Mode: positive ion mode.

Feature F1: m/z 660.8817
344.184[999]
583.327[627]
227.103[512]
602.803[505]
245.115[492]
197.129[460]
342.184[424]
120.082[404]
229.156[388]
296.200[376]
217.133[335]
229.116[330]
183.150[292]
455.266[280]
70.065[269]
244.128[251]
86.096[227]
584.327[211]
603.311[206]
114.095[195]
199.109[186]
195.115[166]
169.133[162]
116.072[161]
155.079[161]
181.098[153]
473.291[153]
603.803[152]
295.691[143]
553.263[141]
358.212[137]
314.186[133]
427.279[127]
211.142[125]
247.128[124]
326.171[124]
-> By mass alone: 86.096 C5H12N+, 70.065 C4H8N+. Retention 4.1 min.

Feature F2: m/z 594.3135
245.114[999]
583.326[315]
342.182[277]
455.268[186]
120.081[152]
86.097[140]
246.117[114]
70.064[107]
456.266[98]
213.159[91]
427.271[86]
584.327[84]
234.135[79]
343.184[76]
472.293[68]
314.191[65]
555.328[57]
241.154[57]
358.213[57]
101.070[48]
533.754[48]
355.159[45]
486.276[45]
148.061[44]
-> By mass alone: 120.081 C8H10N+, 86.097 C5H12N+. Retention 4.1 min.

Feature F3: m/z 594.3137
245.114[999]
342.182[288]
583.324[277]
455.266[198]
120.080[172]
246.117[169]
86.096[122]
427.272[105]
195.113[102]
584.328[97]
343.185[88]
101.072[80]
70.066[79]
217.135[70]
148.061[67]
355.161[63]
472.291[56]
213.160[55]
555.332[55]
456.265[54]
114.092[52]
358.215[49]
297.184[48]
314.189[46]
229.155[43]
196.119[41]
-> By mass alone: 120.080 C8H10N+, 101.072 C4H9N2O+, 86.096 C5H12N+, 70.066 C4H8N+. Retention 4.1 min.

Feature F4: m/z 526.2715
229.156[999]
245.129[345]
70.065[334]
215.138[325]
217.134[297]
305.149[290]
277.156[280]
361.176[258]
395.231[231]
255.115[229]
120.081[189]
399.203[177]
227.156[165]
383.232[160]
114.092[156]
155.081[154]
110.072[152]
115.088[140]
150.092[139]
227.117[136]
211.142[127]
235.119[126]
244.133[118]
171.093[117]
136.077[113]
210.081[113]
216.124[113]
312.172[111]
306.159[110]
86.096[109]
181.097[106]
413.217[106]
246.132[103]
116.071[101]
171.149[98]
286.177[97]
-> By mass alone: 150.092 C9H12NO+, 120.081 C8H10N+, 116.071 C5H10NO2+, 86.096 C5H12N+, 70.065 C4H8N+. Retention 4.1 min.

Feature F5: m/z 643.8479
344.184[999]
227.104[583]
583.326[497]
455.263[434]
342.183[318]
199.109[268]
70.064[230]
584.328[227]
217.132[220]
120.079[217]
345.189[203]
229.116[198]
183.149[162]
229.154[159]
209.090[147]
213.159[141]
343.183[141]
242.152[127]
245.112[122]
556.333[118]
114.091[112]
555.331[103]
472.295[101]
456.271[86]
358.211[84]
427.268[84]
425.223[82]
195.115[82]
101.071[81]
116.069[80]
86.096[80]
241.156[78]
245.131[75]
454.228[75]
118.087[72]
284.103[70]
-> By mass alone: 114.091 C6H12NO+, 101.071 C4H9N2O+, 86.096 C5H12N+, 70.064 C4H8N+. Retention 4.1 min.

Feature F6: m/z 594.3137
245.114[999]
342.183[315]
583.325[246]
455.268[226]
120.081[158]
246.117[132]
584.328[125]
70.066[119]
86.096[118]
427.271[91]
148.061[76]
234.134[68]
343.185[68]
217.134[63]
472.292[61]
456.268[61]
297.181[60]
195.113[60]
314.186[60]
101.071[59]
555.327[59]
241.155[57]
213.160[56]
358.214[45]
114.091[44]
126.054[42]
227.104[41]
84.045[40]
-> By mass alone: 120.081 C8H10N+, 101.071 C4H9N2O+, 86.096 C5H12N+, 70.066 C4H8N+. Retention 4.2 min.

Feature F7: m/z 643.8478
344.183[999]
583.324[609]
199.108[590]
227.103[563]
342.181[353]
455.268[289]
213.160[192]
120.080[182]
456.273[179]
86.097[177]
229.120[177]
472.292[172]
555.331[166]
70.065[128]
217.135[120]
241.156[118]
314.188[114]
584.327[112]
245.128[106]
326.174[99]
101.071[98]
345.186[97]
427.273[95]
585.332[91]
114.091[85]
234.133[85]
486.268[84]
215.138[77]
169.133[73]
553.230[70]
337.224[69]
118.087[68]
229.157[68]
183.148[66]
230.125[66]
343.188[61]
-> By mass alone: 120.080 C8H10N+, 101.071 C4H9N2O+, 86.097 C5H12N+, 70.065 C4H8N+. Retention 4.2 min.

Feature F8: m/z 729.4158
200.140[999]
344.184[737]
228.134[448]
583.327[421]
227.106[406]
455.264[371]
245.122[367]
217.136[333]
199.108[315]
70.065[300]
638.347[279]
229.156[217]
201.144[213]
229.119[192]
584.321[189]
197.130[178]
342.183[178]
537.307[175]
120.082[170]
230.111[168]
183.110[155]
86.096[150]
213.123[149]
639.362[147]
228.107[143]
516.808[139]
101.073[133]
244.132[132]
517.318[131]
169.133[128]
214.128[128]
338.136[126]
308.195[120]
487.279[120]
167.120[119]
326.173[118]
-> By mass alone: 86.096 C5H12N+, 70.065 C4H8N+. Retention 4.2 min.

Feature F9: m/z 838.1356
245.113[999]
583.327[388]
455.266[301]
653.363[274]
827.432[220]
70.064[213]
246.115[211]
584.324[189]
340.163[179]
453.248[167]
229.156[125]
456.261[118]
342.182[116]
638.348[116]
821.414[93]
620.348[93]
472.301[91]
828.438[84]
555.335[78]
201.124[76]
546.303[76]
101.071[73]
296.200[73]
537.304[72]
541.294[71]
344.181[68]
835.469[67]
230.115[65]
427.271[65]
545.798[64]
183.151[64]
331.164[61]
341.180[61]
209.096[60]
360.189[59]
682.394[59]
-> By mass alone: 101.071 C4H9N2O+, 70.064 C4H8N+. Retention 4.2 min.

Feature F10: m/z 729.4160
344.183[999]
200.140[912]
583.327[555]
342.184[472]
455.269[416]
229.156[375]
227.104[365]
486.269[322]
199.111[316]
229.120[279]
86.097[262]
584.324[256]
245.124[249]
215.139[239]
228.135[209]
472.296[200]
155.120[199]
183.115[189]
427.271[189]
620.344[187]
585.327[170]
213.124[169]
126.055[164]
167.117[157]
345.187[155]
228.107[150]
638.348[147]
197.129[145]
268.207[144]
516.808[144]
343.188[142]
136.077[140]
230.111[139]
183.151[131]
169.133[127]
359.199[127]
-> By mass alone: 126.055 C6H8NO2+, 86.097 C5H12N+. Retention 4.2 min.

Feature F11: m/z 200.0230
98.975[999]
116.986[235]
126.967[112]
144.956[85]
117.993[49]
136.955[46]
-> Likely inorganic or metal-containing ion. Retention 4.2 min.

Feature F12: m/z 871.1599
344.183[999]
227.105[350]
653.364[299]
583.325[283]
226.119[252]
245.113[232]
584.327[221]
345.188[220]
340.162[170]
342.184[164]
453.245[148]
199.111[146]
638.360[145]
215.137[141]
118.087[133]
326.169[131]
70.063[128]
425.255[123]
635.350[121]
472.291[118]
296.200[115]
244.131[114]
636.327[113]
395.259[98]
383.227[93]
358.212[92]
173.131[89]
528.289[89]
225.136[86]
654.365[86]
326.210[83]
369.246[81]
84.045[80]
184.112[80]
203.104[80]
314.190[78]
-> By mass alone: 118.087 C5H12NO2+. Retention 4.2 min.

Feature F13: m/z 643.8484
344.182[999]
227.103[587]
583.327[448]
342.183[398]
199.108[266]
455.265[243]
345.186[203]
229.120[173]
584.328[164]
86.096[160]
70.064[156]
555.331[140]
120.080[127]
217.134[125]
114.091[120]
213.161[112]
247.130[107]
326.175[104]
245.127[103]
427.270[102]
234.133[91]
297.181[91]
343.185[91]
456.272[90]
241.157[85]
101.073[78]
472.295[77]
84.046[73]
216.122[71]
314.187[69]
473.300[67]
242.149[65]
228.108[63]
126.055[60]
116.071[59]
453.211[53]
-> By mass alone: 126.055 C6H8NO2+, 120.080 C8H10N+, 116.071 C5H10NO2+. Retention 4.3 min.

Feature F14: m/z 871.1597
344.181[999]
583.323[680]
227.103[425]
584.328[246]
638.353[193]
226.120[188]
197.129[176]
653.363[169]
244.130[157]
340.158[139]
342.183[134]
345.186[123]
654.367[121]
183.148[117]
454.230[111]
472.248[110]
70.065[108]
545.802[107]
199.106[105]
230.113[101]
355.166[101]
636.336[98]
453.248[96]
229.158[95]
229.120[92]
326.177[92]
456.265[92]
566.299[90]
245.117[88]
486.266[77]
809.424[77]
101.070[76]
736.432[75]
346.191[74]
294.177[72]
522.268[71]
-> By mass alone: 101.070 C4H9N2O+, 70.065 C4H8N+. Retention 4.3 min.

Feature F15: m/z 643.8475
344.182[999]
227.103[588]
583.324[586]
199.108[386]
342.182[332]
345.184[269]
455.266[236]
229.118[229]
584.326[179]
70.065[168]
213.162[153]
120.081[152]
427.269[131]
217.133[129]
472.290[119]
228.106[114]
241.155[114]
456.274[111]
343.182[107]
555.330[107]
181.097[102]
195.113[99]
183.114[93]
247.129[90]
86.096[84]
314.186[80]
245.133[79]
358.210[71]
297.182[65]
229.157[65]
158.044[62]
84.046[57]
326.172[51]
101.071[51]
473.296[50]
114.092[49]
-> By mass alone: 120.081 C8H10N+, 101.071 C4H9N2O+, 86.096 C5H12N+, 70.065 C4H8N+. Retention 4.3 min.

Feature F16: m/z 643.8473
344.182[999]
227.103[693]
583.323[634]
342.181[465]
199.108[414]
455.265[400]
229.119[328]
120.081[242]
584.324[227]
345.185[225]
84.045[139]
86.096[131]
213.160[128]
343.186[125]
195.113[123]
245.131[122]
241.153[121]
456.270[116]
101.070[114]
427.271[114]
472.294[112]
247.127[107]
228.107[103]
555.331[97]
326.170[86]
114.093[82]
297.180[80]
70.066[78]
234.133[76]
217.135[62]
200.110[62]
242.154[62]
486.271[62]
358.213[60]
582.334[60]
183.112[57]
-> By mass alone: 120.081 C8H10N+, 101.070 C4H9N2O+, 86.096 C5H12N+, 84.045 C4H6NO+, 70.066 C4H8N+. Retention 4.3 min.

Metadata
Instrument: impact
Sample: time: 72 h; medium: LB; setting: static 24-well plate, 37 C; run type: medium control
Data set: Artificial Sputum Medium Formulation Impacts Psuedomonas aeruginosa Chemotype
